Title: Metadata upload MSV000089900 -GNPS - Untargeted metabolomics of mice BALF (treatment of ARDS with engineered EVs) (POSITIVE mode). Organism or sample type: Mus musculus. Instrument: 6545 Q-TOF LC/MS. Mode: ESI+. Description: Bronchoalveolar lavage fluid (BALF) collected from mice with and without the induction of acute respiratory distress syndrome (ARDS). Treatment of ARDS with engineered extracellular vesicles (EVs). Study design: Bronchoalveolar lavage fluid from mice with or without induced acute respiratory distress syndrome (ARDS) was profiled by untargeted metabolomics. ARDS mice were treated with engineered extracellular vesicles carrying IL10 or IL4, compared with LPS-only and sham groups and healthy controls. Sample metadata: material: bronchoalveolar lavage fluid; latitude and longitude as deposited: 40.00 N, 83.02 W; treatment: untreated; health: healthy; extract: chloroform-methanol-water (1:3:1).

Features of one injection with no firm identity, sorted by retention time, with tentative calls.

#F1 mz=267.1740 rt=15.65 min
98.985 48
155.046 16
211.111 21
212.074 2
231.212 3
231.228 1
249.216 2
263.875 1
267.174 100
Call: Neutral losses: C4H8 to 211.111. Tentative formulas, best first: C12H28O4P+, score 0.12.

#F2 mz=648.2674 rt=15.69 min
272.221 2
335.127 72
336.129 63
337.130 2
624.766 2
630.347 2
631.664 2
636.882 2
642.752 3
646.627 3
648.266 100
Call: Tentative formulas, best first: C32H42NO13+, score 0.17.

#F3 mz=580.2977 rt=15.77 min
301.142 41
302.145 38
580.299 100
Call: Tentative formulas, best first: C26H46NO13+, score 0.24.

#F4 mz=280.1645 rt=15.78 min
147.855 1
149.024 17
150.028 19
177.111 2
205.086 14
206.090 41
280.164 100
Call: Best ion formula, uncertain: C16H23O4+. What was isolated is the M+1 isotope of that ion.

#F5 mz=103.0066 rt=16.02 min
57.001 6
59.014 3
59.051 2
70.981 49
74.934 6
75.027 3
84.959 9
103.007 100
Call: Likely inorganic or metal-containing ion. Confidence 0.80.

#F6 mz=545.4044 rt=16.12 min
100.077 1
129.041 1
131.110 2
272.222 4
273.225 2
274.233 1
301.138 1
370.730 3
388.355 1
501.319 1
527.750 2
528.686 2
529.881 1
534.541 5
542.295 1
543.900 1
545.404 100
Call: Ion formula C28H58NaO8+; adduct and structure open. This ion alone may not settle the call.

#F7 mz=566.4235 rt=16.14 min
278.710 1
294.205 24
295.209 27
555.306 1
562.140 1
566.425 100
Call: Tentative formulas, best first: C29H61NO7P+, score 0.10.

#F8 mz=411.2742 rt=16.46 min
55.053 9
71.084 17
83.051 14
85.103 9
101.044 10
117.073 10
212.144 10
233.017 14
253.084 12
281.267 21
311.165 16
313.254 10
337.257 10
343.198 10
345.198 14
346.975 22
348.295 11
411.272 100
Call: No annotation.

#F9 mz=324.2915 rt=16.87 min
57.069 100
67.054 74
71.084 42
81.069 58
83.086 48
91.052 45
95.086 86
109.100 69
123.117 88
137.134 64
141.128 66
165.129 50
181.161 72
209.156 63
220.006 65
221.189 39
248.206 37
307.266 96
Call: Ion formula C20H38NO2+; adduct and structure open.

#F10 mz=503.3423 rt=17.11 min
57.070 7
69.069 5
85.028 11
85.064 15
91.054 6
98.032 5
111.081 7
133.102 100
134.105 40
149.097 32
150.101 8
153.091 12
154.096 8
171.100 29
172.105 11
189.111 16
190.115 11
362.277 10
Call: No confident match or formula.

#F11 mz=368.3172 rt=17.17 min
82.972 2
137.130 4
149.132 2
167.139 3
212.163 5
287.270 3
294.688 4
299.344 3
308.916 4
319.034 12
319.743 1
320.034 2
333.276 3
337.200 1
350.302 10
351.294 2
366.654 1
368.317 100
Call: Best ion formula, uncertain: C22H42NO3+.

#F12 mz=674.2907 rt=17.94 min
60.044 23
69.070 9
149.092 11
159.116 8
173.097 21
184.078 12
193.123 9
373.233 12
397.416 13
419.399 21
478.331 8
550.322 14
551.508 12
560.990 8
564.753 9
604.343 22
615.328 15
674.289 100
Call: Unknown.

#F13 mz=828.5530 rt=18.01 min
71.048 5
85.102 6 C6H13+
86.097 48 C5H12N+
109.104 5
146.981 35 C2H5NaO4P+
184.071 6
298.314 5
471.163 7
504.341 7
524.309 10 C26H48NNaO6P+
623.500 8
645.486 48
769.482 63 C43H71NaO8P+ loss of C3H9N
770.488 15 C43H72NaO8P+•
782.536 5
783.440 5
805.439 6
828.552 100 C46H80NNaO8P+ (precursor)
Call: C46H80NNaO8P+; most likely C46H80NO8P as [M+Na]+. No structure assigned. Class: Glycerophospholipids. Confidence 0.82.

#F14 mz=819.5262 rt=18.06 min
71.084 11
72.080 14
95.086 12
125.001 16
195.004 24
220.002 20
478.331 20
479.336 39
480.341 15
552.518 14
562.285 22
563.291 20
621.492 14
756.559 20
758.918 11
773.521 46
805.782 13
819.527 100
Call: Neutral losses: CH2O2 to 773.521.

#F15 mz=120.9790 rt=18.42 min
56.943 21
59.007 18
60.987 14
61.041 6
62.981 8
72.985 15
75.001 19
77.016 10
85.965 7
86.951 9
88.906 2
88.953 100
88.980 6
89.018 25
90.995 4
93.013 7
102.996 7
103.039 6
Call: Neutral losses: CH4O to 88.953.

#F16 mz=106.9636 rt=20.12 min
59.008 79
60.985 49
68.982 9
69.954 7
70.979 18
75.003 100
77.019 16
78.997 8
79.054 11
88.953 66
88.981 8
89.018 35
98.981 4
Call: Neutral losses: H2O to 88.953.

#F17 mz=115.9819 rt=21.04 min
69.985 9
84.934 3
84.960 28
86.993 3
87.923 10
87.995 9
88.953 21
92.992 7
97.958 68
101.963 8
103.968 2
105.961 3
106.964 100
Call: Likely inorganic or metal-containing ion. Confidence 0.80.
